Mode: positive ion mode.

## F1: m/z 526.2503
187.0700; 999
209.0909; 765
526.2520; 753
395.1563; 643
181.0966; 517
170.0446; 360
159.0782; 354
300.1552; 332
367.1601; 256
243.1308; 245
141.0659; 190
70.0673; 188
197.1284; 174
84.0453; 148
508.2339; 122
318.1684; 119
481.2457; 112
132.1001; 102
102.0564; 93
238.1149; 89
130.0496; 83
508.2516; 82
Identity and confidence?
Fragments with one fitting formula: 141.0659 C6H9N2O2+, 130.0496 C5H8NO3+, 84.0453 C4H6NO+. RT = 9.5 min

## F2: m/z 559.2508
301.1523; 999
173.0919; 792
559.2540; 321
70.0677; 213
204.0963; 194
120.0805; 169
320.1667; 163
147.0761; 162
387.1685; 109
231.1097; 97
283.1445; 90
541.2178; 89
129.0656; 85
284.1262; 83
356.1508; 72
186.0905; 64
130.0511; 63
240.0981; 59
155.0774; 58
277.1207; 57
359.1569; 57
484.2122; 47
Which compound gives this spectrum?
C26H35N6O8+; most likely C26H34N6O8 as [M+H]+. No structure assigned. Class: Polypeptides. A better scan would help confirm this. RT = 9.5 min.
Annotated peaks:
- 559.2540 C26H35N6O8+ precursor
- 359.1569 C14H23N4O7+
- 356.1508 C20H22NO5+
- 320.1667 C21H22NO2+
- 301.1523 C12H21N4O5+
- 283.1445 C17H19N2O2+
- 240.0981 C10H14N3O4+
- 231.1097 C8H15N4O4+
- 173.0919 C7H13N2O3+
- 147.0761 C5H11N2O3+
- 130.0511 C5H8NO3+
- 129.0656 C5H9N2O2+
- 120.0805 C8H10N+
Possible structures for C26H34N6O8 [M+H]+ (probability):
- NC(=O)CCC(NC(=O)C1CCC(=O)N1)C(=O)NC(Cc1ccccc1)C(=O)N1CCCC1C(=O)NCC(=O)O (in silico) (0.16)
- none of these (0.84)

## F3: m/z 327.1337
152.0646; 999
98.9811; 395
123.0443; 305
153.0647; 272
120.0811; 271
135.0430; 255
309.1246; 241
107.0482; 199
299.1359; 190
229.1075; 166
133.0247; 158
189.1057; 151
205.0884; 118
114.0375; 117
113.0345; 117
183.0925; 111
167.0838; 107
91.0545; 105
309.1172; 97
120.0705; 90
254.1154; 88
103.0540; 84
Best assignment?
Best ion formula, uncertain: C18H19N2O4+. A better scan would help confirm this. RT = 9.6 min

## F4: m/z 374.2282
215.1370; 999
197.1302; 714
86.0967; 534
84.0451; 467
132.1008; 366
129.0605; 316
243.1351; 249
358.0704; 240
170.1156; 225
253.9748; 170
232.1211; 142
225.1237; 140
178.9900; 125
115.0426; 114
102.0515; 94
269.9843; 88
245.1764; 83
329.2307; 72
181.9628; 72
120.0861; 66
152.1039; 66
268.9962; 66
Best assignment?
Best ion formula, uncertain: C17H32N3O6+. RT = 9.6 min

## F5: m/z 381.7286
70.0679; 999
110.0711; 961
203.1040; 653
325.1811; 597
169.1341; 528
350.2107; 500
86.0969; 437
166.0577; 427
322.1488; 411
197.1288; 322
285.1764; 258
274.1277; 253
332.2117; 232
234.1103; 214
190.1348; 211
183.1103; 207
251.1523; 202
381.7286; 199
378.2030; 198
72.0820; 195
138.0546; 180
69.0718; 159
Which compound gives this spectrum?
Fragments with one fitting formula: 110.0711 C5H8N3+, 86.0969 C5H12N+, 72.0820 C4H10N+. RT = 9.6 min

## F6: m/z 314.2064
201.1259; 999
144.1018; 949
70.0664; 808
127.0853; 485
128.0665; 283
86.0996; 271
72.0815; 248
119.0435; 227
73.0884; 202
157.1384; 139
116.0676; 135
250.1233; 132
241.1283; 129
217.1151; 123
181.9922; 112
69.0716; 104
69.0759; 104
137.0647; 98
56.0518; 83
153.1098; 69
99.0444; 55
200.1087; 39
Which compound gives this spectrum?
C15H28N3O4+; most likely C15H27N3O4 as [M+H]+. No structure assigned. Class: Carboxylic acids and derivatives. RT = 9.6 min.
Annotated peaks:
- 201.1259 C12H15N3+•
- 144.1018 C7H14NO2+ (C8H14N2O2 lost)
- 99.0444 C5H7O2+
- 72.0815 C4H10N+
- 70.0664 C4H8N+
Possible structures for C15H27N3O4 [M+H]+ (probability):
- Val-Pro-Val, CC(C)C(N)C(=O)N1CCCC1C(=O)NC(C(=O)O)C(C)C (0.05)
- CCC(C)C(N)C(=O)N1CCCC1C(=O)NC(C)(C)C(=O)O (in silico) (0.03)
- CCC(NC(=O)C1CCCN1C(=O)C(N)C(C)CC)C(=O)O (in silico) (0.03)
- none of these (0.89)

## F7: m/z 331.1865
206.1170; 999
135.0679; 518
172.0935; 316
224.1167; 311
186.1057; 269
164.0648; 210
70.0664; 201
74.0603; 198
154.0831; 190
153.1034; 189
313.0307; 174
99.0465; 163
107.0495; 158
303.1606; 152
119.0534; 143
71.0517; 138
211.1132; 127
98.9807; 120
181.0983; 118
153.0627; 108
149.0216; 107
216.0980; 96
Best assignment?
Fragments with one fitting formula: 153.1034 C8H13N2O+, 74.0603 C3H8NO+. RT = 9.6 min

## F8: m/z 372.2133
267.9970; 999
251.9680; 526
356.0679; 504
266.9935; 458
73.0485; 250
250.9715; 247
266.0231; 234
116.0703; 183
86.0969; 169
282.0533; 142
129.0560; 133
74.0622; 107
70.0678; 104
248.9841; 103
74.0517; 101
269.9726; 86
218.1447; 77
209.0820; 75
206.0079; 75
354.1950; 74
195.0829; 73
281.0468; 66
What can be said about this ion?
Composition C17H30N3O6+; not identified further. A better scan would help confirm this. Much of the strong signal is not assigned to this ion. RT = 9.6 min

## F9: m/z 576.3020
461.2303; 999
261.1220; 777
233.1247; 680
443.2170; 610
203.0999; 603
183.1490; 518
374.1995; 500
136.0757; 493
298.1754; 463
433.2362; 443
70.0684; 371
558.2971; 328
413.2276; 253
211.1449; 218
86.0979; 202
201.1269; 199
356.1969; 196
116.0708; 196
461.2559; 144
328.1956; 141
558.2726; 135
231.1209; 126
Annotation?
C28H42N5O8+; most likely C28H41N5O8 as [M+H]+. No structure assigned. Class: Polypeptides. A better scan would help confirm this. RT = 9.6 min.
Annotated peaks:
- 558.2971 C28H40N5O7+ (H2O lost)
- 558.2726 C28H38N4O8+•
- 461.2303 C24H33N2O7+ (C4H9N3O lost)
- 413.2276 C20H33N2O7+ (C8H9N3O lost)
- 374.1995 C21H28NO5+
- 356.1969 C20H26N3O3+
- 298.1754 C14H24N3O4+
- 233.1247 C8H17N4O4+
- 211.1449 C11H19N2O2+
- 201.1269 C14H17O+
- 183.1490 C10H19N2O+
- 136.0757 C8H10NO+
- 116.0708 C5H10NO2+

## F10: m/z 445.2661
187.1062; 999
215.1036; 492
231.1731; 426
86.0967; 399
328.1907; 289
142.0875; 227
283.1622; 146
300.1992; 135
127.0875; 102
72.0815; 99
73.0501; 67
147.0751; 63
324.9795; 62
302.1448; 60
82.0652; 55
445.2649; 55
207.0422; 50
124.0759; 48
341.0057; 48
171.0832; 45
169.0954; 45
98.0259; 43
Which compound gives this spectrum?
C20H37N4O7+; most likely C20H36N4O7 as [M+H]+. No structure assigned. Class: Polypeptides. RT = 9.6 min.
Annotated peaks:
- 445.2649 C20H37N4O7+ precursor
- 283.1622 C9H23N4O6+ (C11H14O lost)
- 231.1731 C14H21N3+•
- 215.1036 C9H15N2O4+
- 142.0875 C7H12NO2+
- 127.0875 C6H11N2O+
- 124.0759 C7H10NO+
- 86.0967 C5H12N+
- 82.0652 C5H8N+
- 72.0815 C4H10N+

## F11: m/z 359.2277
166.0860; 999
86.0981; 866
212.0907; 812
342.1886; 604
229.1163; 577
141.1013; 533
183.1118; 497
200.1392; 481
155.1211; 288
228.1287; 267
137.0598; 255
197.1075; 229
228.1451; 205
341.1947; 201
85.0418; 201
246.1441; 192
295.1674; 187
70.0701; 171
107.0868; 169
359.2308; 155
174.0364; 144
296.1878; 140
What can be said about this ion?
Best ion formula, uncertain: C16H31N4O5+. RT = 9.6 min

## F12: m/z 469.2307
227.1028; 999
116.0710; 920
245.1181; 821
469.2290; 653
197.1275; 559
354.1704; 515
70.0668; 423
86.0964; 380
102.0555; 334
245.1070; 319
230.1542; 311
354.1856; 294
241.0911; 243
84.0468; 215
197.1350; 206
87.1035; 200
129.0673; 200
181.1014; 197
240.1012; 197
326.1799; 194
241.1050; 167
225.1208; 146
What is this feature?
Fragments with one fitting formula: 116.0710 C5H10NO2+, 102.0555 C4H8NO2+, 86.0964 C5H12N+. RT = 9.6 min

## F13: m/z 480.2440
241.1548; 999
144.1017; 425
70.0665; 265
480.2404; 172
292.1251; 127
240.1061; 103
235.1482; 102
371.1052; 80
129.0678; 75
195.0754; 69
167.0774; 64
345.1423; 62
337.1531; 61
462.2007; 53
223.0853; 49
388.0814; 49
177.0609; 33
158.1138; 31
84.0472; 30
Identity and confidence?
C22H34N5O7+; most likely C22H33N5O7 as [M+H]+. No structure assigned. RT = 9.6 min.
Annotated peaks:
- 480.2404 C22H34N5O7+ precursor
- 345.1423 C13H21N4O7+ (C9H13N lost)
- 292.1251 C9H18N5O6+ (C13H16O lost)
- 241.1548 C12H21N2O3+
- 235.1482 C18H19+
- 144.1017 C7H14NO2+

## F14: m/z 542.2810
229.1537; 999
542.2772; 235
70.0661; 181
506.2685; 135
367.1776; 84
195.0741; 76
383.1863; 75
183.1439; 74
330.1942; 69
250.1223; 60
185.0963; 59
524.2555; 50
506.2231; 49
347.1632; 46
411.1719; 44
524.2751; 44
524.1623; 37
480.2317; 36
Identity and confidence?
Best ion formula, uncertain: C24H40N5O9+. RT = 9.6 min.
Annotated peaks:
- 542.2772 C24H40N5O9+ precursor
- 524.2751 C24H38N5O8+ (H2O lost)
- 367.1776 C19H27O7+ (C5H13N5O2 lost)
- 330.1942 C17H24N5O2+
- 250.1223 C17H16NO+
- 185.0963 C13H13O+
- 70.0661 C4H8N+
Possible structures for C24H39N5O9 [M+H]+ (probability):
- CC(C)CC(NC(=O)C1CCCN1C(=O)C(CC(=O)O)NC(=O)C1CCCN1C(=O)C(N)C(C)O)C(=O)O (in silico) (0.08)
- CCC(C)C(NC(=O)C1CCCN1C(=O)C(CC(=O)O)NC(=O)C(NC(=O)C1CCCN1)C(C)O)C(=O)O (in silico) (0.05)
- none of these (0.87)

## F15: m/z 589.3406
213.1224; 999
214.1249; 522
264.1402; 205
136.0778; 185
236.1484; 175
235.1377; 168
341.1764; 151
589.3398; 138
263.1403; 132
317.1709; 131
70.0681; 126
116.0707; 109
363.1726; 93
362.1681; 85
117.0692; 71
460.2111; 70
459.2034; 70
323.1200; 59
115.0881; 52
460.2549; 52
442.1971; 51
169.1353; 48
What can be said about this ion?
C30H46N5O7+; most likely C30H45N5O7 as [M+H]+. No structure assigned. Class: Polypeptides. What was isolated is the M+1 isotope of that ion. RT = 9.6 min

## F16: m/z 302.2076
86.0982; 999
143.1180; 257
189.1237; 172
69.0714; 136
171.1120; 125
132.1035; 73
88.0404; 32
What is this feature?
Composition C14H28N3O4+; not identified further. A better scan would help confirm this. Much of the strong signal is not assigned to this ion. RT = 9.6 min

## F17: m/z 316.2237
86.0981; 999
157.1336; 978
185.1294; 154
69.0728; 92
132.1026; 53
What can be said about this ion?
C15H30N3O4+; most likely C15H29N3O4 as [M+H]+. No structure assigned. RT = 9.6 min.
Annotated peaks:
- 185.1294 C9H17N2O2+ (C6H13NO2 lost)
- 157.1336 C8H17N2O+ (C7H13NO3 lost)
- 132.1026 C6H14NO2+ (C9H16N2O2 lost)

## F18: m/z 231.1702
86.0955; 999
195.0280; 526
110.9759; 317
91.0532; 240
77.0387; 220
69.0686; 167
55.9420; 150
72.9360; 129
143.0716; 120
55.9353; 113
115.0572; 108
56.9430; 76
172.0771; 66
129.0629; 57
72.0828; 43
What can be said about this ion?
Best ion formula, uncertain: C11H23N2O3+. Possibly formed in the source. RT = 9.6 min

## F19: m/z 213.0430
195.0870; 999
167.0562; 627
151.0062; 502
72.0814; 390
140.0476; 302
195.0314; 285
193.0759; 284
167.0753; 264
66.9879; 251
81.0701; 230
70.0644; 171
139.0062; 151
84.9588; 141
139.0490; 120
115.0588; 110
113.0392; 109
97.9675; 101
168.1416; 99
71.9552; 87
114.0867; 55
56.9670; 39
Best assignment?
Fragments with one fitting formula: 81.0701 C6H9+, 70.0644 C4H8N+. RT = 9.7 min

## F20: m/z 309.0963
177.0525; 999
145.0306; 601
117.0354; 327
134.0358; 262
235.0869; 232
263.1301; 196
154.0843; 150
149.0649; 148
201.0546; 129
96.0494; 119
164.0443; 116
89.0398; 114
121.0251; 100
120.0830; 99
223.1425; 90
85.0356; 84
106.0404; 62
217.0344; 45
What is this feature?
Composition C15H17O7+; not identified further. A better scan would help confirm this. Much of the strong signal is not assigned to this ion. RT = 9.7 min

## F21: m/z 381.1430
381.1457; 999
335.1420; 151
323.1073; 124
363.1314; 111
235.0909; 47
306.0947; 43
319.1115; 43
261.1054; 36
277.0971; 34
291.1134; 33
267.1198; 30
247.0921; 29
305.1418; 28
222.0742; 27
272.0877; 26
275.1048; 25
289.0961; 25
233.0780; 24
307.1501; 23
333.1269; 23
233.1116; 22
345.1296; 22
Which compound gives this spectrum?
Best ion formula, uncertain: C21H21N2O5+. A better scan would help confirm this. RT = 9.7 min

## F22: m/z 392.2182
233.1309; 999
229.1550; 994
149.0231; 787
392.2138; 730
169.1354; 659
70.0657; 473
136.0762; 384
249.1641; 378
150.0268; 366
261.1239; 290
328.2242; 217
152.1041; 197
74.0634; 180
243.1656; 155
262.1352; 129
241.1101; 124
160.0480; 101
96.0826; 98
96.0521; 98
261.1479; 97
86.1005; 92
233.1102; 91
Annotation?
Fragments with one fitting formula: 70.0657 C4H8N+. RT = 9.7 min

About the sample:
Source given for the study: vinegar
Mass spectrometer: Agilent 5977B,  TripleTOF5600
Material: commercial vinegar
Dataset: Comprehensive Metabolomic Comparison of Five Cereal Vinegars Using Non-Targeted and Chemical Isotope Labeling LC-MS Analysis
